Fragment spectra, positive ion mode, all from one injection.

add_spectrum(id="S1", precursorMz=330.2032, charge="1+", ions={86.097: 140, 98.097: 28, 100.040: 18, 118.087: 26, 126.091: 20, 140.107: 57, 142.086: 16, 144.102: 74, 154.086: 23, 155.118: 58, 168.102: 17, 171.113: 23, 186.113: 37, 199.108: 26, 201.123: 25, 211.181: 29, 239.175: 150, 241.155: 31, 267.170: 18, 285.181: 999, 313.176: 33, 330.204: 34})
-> Losses from the precursor: CH3NO to 285.181. Best ion formula, uncertain: C15H28N3O5+. This scan alone may not settle the call. Elutes at 228 s.

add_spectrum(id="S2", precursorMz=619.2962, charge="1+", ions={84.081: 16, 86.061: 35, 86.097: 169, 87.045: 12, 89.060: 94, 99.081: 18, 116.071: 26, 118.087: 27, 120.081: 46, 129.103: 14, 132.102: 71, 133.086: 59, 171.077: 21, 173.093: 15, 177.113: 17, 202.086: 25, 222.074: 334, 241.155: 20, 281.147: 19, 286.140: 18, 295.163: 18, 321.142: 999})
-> By mass alone: 133.086 C6H13O3+, 132.102 C6H14NO2+, 89.060 C4H9O2+, 86.097 C5H12N+. Possible markers: 86.097 (leucine or isoleucine immonium). Formula: undetermined. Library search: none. Elutes at 247 s.

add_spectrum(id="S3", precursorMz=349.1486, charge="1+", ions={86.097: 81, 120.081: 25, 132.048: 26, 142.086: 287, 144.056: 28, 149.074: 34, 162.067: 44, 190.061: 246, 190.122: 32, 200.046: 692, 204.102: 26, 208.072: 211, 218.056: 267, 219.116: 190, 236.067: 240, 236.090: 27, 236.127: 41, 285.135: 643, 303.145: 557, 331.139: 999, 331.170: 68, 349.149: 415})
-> Losses from the precursor: H2O to 331.139. By mass alone: 142.086 C7H12NO2+, 86.097 C5H12N+. Formula: undetermined. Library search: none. Elutes at 243 s.

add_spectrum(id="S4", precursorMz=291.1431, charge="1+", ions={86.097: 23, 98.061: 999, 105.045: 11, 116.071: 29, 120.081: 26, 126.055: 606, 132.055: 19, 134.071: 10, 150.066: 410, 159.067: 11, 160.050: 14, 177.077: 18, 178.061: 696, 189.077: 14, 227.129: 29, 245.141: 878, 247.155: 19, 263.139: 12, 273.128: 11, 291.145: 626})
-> Ion C14H19N4O3+, likely [M+H]+ of C14H18N4O3; structure open. Elutes at 230 s.

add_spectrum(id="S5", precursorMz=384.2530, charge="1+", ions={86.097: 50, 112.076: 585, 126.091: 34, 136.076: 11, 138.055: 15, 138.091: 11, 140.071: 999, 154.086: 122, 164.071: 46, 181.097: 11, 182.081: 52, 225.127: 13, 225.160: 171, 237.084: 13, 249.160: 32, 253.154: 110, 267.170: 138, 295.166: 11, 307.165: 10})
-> By mass alone: 154.086 C8H12NO2+, 140.071 C7H10NO2+, 112.076 C6H10NO+. Formula candidates: C24H34NO3+, score 0.50. Top candidate: [M+H]+ of C24H33NO3. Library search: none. Elutes at 251 s.

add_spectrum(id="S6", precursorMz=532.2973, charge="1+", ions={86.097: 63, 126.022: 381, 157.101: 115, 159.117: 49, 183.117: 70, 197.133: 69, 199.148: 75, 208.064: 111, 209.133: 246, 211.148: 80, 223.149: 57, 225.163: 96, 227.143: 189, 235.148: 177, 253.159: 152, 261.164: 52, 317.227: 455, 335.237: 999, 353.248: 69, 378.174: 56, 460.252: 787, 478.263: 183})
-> By mass alone: 157.101 C12H13+, 86.097 C5H12N+. Formula: undetermined. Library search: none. Elutes at 273 s.

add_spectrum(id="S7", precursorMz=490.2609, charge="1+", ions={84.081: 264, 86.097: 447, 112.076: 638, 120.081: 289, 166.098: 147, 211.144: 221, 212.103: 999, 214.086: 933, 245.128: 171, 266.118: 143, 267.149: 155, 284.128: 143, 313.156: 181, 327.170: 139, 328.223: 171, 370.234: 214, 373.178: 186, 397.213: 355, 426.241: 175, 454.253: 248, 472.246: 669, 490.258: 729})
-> By mass alone: 166.098 C8H12N3O+, 120.081 C8H10N+, 112.076 C6H10NO+, 86.097 C5H12N+, 84.081 C5H10N+. Possible markers: 120.081 (phenylalanine immonium), 86.097 (leucine or isoleucine immonium), 84.081 (lysine or pipecolate immonium). Formula: undetermined. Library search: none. Elutes at 230 s.

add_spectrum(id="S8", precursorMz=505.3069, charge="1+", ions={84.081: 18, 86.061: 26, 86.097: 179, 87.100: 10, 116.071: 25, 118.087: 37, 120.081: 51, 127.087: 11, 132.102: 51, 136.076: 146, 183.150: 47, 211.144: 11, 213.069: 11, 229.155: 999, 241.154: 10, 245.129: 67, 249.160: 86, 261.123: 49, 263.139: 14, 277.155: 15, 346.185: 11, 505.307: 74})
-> By mass alone: 136.076 C8H10NO+, 132.102 C6H14NO2+, 120.081 C8H10N+, 86.097 C5H12N+. Possible markers: 86.097 (leucine or isoleucine immonium). Formula candidates: C31H41N2O4+, score 0.66. Top candidate: [M+H]+ of C31H40N2O4. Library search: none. Elutes at 219 s.

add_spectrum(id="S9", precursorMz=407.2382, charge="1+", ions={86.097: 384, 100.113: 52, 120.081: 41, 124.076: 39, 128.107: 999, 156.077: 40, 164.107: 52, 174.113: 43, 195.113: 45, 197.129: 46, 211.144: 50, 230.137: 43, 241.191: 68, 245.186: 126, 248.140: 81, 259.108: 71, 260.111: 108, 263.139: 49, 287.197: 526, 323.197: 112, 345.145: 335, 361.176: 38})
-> Losses from the precursor: C6H10O5 to 245.186. By mass alone: 164.107 C10H14NO+, 128.107 C7H14NO+, 100.113 C6H14N+, 86.097 C5H12N+. Possible markers: 86.097 (leucine or isoleucine immonium). Formula: undetermined. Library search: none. Elutes at 220 s.

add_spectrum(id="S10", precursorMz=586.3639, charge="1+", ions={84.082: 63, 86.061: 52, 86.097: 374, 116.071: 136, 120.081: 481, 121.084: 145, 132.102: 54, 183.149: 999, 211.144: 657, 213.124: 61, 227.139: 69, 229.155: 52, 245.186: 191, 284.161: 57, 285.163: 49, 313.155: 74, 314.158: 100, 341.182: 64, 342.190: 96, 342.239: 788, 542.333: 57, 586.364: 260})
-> By mass alone: 132.102 C6H14NO2+, 120.081 C8H10N+, 116.071 C5H10NO2+, 86.097 C5H12N+, 86.061 C4H8NO+, 84.082 C5H10N+. Possible markers: 120.081 (phenylalanine immonium), 86.097 (leucine or isoleucine immonium). Formula candidates: C36H48N3O4+, score 0.24. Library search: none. Elutes at 222 s.

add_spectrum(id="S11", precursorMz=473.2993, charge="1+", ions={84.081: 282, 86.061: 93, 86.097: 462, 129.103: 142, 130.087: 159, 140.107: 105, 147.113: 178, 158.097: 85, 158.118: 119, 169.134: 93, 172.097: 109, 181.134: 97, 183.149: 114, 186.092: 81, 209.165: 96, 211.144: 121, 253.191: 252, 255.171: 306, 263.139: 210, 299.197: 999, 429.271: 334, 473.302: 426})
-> By mass alone: 172.097 C8H14NO3+, 158.118 C8H16NO2+, 147.113 C6H15N2O2+, 140.107 C8H14NO+, 130.087 C6H12NO2+, 129.103 C6H13N2O+, 86.097 C5H12N+, 84.081 C5H10N+. Possible markers: 86.097 (leucine or isoleucine immonium), 84.081 (lysine or pipecolate immonium). Formula: undetermined. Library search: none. Elutes at 233 s.

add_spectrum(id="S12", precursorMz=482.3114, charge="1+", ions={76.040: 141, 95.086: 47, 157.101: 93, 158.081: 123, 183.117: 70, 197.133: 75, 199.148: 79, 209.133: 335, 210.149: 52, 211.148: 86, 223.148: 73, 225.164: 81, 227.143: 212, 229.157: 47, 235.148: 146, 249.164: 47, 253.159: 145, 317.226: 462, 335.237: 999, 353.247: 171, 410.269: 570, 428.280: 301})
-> Losses from the precursor: 3 H2O to 428.280. By mass alone: 158.081 C7H12NO3+, 157.101 C12H13+, 76.040 C2H6NO2+. Formula candidates: C26H44NO7+, score 0.88. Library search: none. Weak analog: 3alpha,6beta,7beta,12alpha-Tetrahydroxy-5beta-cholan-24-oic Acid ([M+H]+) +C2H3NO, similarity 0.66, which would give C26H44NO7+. Elutes at 259 s.

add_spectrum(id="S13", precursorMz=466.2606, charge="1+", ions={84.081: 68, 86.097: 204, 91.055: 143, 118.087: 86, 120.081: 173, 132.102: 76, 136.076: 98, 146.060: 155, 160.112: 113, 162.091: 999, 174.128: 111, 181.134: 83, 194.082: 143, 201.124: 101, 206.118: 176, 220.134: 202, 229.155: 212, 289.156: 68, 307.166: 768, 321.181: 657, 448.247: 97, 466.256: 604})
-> By mass alone: 174.128 C12H16N+, 160.112 C11H14N+, 136.076 C8H10NO+, 132.102 C6H14NO2+, 120.081 C8H10N+, 118.087 C5H12NO2+, 91.055 C7H7+, 86.097 C5H12N+. Possible markers: 120.081 (phenylalanine immonium), 86.097 (leucine or isoleucine immonium). Formula: undetermined. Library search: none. Elutes at 260 s.

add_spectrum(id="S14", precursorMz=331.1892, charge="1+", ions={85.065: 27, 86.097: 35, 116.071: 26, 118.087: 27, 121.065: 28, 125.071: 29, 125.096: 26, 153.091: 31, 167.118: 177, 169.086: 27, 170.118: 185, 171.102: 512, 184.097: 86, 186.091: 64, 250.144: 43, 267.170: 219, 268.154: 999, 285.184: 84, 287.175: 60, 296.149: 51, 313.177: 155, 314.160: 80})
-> By mass alone: 171.102 C9H15O3+, 170.118 C9H16NO2+, 167.118 C9H15N2O+. Formula: undetermined. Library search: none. Elutes at 268 s.

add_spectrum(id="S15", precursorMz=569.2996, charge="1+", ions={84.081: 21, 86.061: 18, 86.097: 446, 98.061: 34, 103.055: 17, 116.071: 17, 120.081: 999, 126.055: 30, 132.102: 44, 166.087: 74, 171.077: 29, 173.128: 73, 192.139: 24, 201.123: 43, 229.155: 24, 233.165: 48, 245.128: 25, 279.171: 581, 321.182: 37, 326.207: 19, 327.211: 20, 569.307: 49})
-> By mass alone: 173.128 C8H17N2O2+, 120.081 C8H10N+, 86.097 C5H12N+. Possible markers: 120.081 (phenylalanine immonium), 86.097 (leucine or isoleucine immonium). Formula: undetermined. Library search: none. Elutes at 227 s.

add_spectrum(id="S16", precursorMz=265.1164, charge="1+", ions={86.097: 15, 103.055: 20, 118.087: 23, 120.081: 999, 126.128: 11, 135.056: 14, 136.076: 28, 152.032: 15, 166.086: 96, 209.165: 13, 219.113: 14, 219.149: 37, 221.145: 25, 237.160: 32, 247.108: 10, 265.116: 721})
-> By mass alone: 120.081 C8H10N+. Possible markers: 120.081 (phenylalanine immonium). Formula candidates: C11H18N2NaO4+, score 0.18. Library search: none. Elutes at 226 s.

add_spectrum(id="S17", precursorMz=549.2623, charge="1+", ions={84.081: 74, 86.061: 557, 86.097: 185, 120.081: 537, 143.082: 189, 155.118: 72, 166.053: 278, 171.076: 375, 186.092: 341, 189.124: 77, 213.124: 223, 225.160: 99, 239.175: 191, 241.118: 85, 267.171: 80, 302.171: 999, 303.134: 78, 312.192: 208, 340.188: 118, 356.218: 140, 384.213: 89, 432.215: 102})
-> By mass alone: 171.076 C7H11N2O3+, 155.118 C8H15N2O+, 143.082 C6H11N2O2+, 120.081 C8H10N+, 86.097 C5H12N+, 86.061 C4H8NO+, 84.081 C5H10N+. Possible markers: 120.081 (phenylalanine immonium), 86.097 (leucine or isoleucine immonium). Formula: undetermined. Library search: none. Elutes at 242 s.

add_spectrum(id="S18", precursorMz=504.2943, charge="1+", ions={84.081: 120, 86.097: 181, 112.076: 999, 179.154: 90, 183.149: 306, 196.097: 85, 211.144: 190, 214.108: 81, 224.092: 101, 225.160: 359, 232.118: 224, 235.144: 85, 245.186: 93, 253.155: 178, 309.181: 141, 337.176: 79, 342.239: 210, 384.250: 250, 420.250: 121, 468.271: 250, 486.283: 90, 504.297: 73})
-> Best ion formula, uncertain: C23H42N3O9+. This scan alone may not settle the call. Elutes at 223 s.

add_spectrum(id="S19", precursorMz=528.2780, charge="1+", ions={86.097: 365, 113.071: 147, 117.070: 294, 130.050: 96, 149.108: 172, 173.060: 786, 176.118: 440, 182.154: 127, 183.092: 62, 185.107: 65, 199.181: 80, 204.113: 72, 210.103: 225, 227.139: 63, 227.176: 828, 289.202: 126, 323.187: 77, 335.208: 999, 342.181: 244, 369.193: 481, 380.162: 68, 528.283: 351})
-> By mass alone: 149.108 C9H13N2+, 130.050 C5H8NO3+, 117.070 C9H9+, 113.071 C5H9N2O+, 86.097 C5H12N+. Possible markers: 86.097 (leucine or isoleucine immonium). Formula: undetermined. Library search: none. Elutes at 270 s.

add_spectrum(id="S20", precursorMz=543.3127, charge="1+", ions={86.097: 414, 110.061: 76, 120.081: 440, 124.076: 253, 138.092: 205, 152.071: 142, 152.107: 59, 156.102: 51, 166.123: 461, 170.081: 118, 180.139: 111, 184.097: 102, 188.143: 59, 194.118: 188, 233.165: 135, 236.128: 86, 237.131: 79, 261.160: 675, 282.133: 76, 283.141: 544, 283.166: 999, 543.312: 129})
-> By mass alone: 170.081 C8H12NO3+, 166.123 C10H16NO+, 152.071 C8H10NO2+, 138.092 C8H12NO+, 124.076 C7H10NO+, 120.081 C8H10N+, 110.061 C6H8NO+, 86.097 C5H12N+. Possible markers: 120.081 (phenylalanine immonium), 86.097 (leucine or isoleucine immonium). Formula: undetermined. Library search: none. Elutes at 262 s.

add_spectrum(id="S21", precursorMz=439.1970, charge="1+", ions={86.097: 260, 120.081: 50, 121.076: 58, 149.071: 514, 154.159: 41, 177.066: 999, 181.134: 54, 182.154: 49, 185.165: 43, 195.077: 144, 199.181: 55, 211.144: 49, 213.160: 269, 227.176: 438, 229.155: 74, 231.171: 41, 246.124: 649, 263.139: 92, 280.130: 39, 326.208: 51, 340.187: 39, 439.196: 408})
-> By mass alone: 121.076 C7H9N2+, 120.081 C8H10N+, 86.097 C5H12N+. Possible markers: 86.097 (leucine or isoleucine immonium). Formula candidates: C19H33N2NaO6P+, score 0.14. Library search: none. Elutes at 251 s.

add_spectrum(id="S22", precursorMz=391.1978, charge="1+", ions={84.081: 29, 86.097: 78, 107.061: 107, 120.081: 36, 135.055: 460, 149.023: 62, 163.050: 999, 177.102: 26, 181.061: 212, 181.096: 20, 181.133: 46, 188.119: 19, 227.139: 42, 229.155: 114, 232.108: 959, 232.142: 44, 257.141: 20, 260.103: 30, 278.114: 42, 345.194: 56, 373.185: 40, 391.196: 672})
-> By mass alone: 107.061 C6H7N2+, 86.097 C5H12N+. Formula candidates: C19H27N4O5+, score 0.79. Top candidate: [M+H]+ of C19H26N4O5. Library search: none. Elutes at 232 s.

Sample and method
Organism or sample type: Alteromonas
Acquired on: Q Exactive
Extract: PPL SPE, not acidified
Medium: iron-free medium
Genotype: wild type
Title: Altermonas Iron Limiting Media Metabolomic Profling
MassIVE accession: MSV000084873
